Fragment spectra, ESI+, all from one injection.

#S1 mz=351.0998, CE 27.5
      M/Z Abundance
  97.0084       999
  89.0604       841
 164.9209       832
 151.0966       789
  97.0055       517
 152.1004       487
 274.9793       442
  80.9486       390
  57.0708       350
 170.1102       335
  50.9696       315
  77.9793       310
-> Composition C19H20KO4+; not identified further. Another ion of the same compound would help confirm this. The spectrum may be mixed. RT = 1054 s

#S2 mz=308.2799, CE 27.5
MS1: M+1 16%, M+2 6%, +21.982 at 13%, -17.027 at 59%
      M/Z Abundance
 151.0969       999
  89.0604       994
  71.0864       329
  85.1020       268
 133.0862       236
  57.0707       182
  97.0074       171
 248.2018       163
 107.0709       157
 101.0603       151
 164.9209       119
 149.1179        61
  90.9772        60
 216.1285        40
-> Tentatively 2-[2-(2-decoxyethoxy)ethoxy]ethanol, CCCCCCCCCCOCCOCCOCCO or a related isomer (C16H34O4, [M+NH4]+). RT = 1054 s.
Candidates for C16H34O4 [M+NH4]+, with the chance of each: 39% 2-[2-(2-decoxyethoxy)ethoxy]ethanol, CCCCCCCCCCOCCOCCOCCO | 18% 2-[2-(2-decan-2-yloxyethoxy)ethoxy]ethanol, CCCCCCCCC(C)OCCOCCOCCO | 43% none of these
Peak formulas, by exact mass: m/z 57.0707 C4H9+ | m/z 71.0864 C5H11+ | m/z 85.1020 C6H13+ | m/z 101.0603 C5H9O2+ | m/z 107.0709 C4H11O3+ | m/z 149.1179 C7H17O3+ | m/z 151.0969 C6H15O4+

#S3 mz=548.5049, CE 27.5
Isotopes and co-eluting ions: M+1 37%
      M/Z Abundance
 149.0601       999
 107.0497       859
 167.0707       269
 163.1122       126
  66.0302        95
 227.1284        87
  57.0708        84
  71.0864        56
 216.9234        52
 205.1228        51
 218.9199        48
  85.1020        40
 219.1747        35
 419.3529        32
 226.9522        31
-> Likely Irganox 1076, CCCCCCCCCCCCCCCCCCOC(=O)CCc1cc(C(C)(C)C)c(O)c(C(C)(C)C)c1 or a close isomer (C35H62O3, [M+NH4]+). Likely class: Fatty Acyls. RT = 1055 s.
Candidates for C35H62O3 [M+NH4]+, with the chance of each: 83% Irganox 1076, CCCCCCCCCCCCCCCCCCOC(=O)CCc1cc(C(C)(C)C)c(O)c(C(C)(C)C)c1 | 17% none of these
Peak formulas, by exact mass: m/z 57.0708 C4H9+ | m/z 71.0864 C5H11+ | m/z 107.0497 C7H7O+ | m/z 149.0601 C9H9O2+ | m/z 163.1122 C11H15O+ | m/z 167.0707 C9H11O3+ | m/z 205.1228 C13H17O2+

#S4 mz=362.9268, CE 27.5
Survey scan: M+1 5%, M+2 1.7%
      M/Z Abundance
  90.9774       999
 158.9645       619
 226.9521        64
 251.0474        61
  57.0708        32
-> Likely salt cluster ion: C5H5O10Na6+. RT = 1055 s

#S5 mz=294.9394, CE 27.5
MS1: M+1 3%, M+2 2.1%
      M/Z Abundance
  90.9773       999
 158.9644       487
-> Likely inorganic or metal-containing ion. RT = 1055 s

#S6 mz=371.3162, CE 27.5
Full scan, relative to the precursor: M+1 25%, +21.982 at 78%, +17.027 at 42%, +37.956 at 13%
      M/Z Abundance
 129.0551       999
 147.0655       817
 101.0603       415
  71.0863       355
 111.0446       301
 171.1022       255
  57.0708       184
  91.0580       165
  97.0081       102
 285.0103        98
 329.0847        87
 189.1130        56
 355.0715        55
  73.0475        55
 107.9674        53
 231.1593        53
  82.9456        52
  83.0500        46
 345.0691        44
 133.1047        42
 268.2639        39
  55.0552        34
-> Tentatively Di(2-ethylhexyl) adipate, CCCCC(CC)COC(=O)CCCCC(=O)OCC(CC)CCCC (C22H42O4, [M+H]+). RT = 1056 s.
Candidates for C22H42O4 [M+H]+, with the chance of each: 67% Di(2-ethylhexyl) adipate, CCCCC(CC)COC(=O)CCCCC(=O)OCC(CC)CCCC | 8% Dioctyl adipate, CCCCCCCCOC(=O)CCCCC(=O)OCCCCCCCC | 25% none of these
Peak formulas, by exact mass: m/z 57.0708 C4H9+ | m/z 71.0863 C5H11+ | m/z 83.0500 C5H7O+ | m/z 101.0603 C5H9O2+ | m/z 111.0446 C6H7O2+ | m/z 129.0551 C6H9O3+ | m/z 147.0655 C6H11O4+ | m/z 171.1022 C9H15O3+ | m/z 189.1130 C9H17O4+ | m/z 231.1593 C12H23O4+

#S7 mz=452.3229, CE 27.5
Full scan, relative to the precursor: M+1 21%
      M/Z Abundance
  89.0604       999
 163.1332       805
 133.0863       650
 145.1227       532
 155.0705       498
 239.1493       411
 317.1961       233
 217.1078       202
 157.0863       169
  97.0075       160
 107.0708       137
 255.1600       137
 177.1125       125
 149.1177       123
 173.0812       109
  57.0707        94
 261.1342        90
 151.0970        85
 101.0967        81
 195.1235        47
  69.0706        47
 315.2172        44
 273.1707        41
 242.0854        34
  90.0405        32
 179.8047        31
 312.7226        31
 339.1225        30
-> Likely Bis[2-(2-butoxyethoxy)ethyl] hexandioate, CCCCOCCOCCOC(=O)CCCCC(=O)OCCOCCOCCCC (C22H42O8, [M+NH4]+). RT = 1056 s.
Candidates for C22H42O8 [M+NH4]+, with the chance of each: 72% Bis[2-(2-butoxyethoxy)ethyl] hexandioate, CCCCOCCOCCOC(=O)CCCCC(=O)OCCOCCOCCCC | 28% none of these
Peak formulas, by exact mass: m/z 57.0707 C4H9+ | m/z 69.0706 C5H9+ | m/z 89.0604 C4H9O2+ | m/z 101.0967 C6H13O+ | m/z 107.0708 C4H11O3+ | m/z 133.0863 C6H13O3+ | m/z 145.1227 C8H17O2+ | m/z 149.1177 C7H17O3+ | m/z 151.0970 C6H15O4+ | m/z 155.0705 C8H11O3+ | m/z 157.0863 C8H13O3+ | m/z 163.1332 C8H19O3+ | m/z 173.0812 C8H13O4+ | m/z 177.1125 C8H17O4+ | m/z 195.1235 C8H19O5+ | m/z 217.1078 C10H17O5+ | m/z 239.1493 C10H23O6+

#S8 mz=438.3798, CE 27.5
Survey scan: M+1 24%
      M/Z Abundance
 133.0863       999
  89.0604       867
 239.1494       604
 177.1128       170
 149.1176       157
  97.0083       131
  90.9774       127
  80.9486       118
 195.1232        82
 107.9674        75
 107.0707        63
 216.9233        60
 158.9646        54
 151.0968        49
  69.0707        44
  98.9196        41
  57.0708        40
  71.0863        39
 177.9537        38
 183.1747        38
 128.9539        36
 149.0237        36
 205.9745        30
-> Likely formula C23H48O6 ([M+NH4]+, ion C23H52NO6+). RT = 1056 s.
Candidates for C23H48O6 [M+NH4]+, with the chance of each: 13% 2-[2-[2-[2-(2-tridecoxyethoxy)ethoxy]ethoxy]ethoxy]ethanol, CCCCCCCCCCCCCOCCOCCOCCOCCOCCO | 8% CCCCCCCCCCCC(C)OCCOCCOCCOCCOCCO (in silico) | 3% CCCCCCCC(CCCCC)OCCOCCOCCOCCOCCO | 76% none of these
Peak formulas, by exact mass: m/z 57.0708 C4H9+ | m/z 69.0707 C5H9+ | m/z 107.0707 C4H11O3+ | m/z 149.1176 C7H17O3+ | m/z 151.0968 C6H15O4+ | m/z 195.1232 C8H19O5+ | m/z 239.1494 C10H23O6+

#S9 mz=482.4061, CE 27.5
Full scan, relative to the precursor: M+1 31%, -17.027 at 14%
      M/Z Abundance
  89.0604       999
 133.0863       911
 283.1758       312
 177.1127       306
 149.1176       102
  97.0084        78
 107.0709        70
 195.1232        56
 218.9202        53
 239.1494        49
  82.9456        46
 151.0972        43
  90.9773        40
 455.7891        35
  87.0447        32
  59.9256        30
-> Likely formula C25H52O7 ([M+NH4]+, ion C25H56NO7+). RT = 1056 s.
Candidates for C25H52O7 [M+NH4]+, with the chance of each: 27% CCCCCCCCCCCCCOCCOCCOCCOCCOCCOCCO | 8% CCCCCCCCCCCC(C)OCCOCCOCCOCCOCCOCCO (in silico) | 65% none of these
Peak formulas, by exact mass: m/z 107.0709 C4H11O3+ | m/z 149.1176 C7H17O3+ | m/z 151.0972 C6H15O4+ | m/z 195.1232 C8H19O5+ | m/z 239.1494 C10H23O6+ | m/z 283.1758 C12H27O7+

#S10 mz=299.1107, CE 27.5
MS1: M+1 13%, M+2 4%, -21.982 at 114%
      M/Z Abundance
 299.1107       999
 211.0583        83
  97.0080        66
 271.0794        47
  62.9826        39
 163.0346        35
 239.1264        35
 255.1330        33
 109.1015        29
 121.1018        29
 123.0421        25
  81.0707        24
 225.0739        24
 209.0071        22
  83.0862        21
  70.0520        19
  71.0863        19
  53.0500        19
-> Likely Triethyl citrate, CCOC(=O)CC(O)(CC(=O)OCC)C(=O)OCC (C12H20O7, [M+Na]+). Likely class: Carboxylic acids and derivatives. RT = 1057 s.
Candidates for C12H20O7 [M+Na]+, with the chance of each: 84% Triethyl citrate, CCOC(=O)CC(O)(CC(=O)OCC)C(=O)OCC | 16% none of these
Peak formulas, by exact mass: m/z 71.0863 C5H11+ | m/z 81.0707 C6H9+ | m/z 83.0862 C6H11+ | m/z 109.1015 C8H13+ | m/z 121.1018 C9H13+ | m/z 123.0421 C5H8NaO2+ | m/z 211.0583 C8H12NaO5+ (loss of C4H8O2) | m/z 225.0739 C9H14NaO5+ (loss of C3H6O2) | m/z 271.0794 C10H16NaO7+ (loss of C2H4) | m/z 299.1107 precursor

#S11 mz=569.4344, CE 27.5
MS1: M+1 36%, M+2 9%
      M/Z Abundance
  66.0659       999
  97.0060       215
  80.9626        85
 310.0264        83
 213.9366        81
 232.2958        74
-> Composition C35H62KO3+; not identified further. Another ion of the same compound would help confirm this. Much of the strong signal is not assigned to this ion. RT = 1058 s

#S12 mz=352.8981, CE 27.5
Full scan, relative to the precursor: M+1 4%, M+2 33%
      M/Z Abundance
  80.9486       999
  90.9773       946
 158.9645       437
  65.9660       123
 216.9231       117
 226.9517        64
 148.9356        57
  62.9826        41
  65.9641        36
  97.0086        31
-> Likely inorganic or metal-containing ion. RT = 1058 s

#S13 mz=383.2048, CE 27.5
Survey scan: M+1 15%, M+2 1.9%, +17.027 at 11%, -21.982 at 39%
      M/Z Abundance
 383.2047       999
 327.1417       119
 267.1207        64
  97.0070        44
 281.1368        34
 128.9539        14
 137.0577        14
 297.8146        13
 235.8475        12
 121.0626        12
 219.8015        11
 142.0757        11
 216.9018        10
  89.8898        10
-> Tentatively Tributyl citrate, CCCCOC(=O)CC(O)(CC(=O)OCCCC)C(=O)OCCCC (C18H32O7, [M+Na]+). RT = 1058 s.
Candidates for C18H32O7 [M+Na]+, with the chance of each: 56% Tributyl citrate, CCCCOC(=O)CC(O)(CC(=O)OCCCC)C(=O)OCCCC | 7% tris(2-methylpropyl) 2-hydroxypropane-1,2,3-tricarboxylate, CC(C)COC(=O)CC(O)(CC(=O)OCC(C)C)C(=O)OCC(C)C | 37% none of these
Peak formulas, by exact mass: m/z 121.0626 C6H10NaO+ | m/z 137.0577 C6H10NaO2+ | m/z 267.1207 C12H20NaO5+ | m/z 281.1368 C13H22NaO5+ | m/z 327.1417 C14H24NaO7+ (loss of C4H8) | m/z 383.2047 precursor

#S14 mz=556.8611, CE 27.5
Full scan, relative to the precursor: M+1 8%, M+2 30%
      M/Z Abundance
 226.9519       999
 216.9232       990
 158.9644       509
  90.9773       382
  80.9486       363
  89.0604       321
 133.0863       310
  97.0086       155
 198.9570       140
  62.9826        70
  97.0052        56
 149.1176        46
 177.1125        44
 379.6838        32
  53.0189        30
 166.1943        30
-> Likely inorganic or metal-containing ion. RT = 1059 s

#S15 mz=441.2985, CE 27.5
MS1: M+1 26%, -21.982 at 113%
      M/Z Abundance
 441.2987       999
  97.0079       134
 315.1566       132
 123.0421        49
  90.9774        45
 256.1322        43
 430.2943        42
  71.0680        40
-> Best ion formula, uncertain: C26H42NaO4+. This scan alone may not settle the call. RT = 1060 s

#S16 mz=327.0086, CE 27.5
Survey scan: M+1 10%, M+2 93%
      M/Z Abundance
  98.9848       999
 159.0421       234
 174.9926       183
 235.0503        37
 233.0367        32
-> Best ion formula, uncertain: C9H19Cl3O4P+. RT = 1060 s

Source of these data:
Organism or sample type: Homo sapiens
MS platform: Thermo Q Exactive Orbitrap
Time: day 19
Strain: TERT-hWA
Method: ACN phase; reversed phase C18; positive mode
Extract: ACN phase
Treatment: adipogenic differentiation cocktail
Material: Adipocyte spheroids
Dataset: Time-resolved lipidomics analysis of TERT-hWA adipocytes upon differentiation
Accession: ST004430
